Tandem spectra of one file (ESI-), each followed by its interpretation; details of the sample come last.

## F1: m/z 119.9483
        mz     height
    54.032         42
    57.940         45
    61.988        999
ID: Likely inorganic or metal-containing ion. Retention 32.2 min. CE 53.

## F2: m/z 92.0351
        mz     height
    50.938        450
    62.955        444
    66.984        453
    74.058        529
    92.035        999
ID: Best ion formula, uncertain: C2H6NO3-. Some main peaks are unassigned, so the spectrum may be mixed. Retention 32.9 min. CE 53.

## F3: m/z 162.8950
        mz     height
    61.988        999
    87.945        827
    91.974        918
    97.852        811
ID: Likely inorganic or metal-containing ion. The spectrum may be mixed. Retention 32.8 min. CE 53.

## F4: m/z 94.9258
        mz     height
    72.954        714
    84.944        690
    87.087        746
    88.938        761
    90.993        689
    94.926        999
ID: Likely inorganic or metal-containing ion. Retention 32.6 min. CE 53.

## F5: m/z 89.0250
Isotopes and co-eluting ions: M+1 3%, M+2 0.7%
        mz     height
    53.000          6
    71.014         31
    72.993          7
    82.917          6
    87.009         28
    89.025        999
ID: Likely formula C3H6O3 ([M-H]-, ion C3H5O3-). Retention 32.6 min. CE 53.

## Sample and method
Species: Rattus norvegicus
Acquired on: Thermo Q Exactive Orbitrap
Preparation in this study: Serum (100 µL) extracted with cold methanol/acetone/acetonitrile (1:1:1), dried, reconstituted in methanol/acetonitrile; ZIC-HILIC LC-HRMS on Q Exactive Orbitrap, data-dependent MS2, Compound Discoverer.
This injection: material: serum; time: 3 weeks treatment; treatment: vehicle (saline); health: control (group housed); group: Control
Title: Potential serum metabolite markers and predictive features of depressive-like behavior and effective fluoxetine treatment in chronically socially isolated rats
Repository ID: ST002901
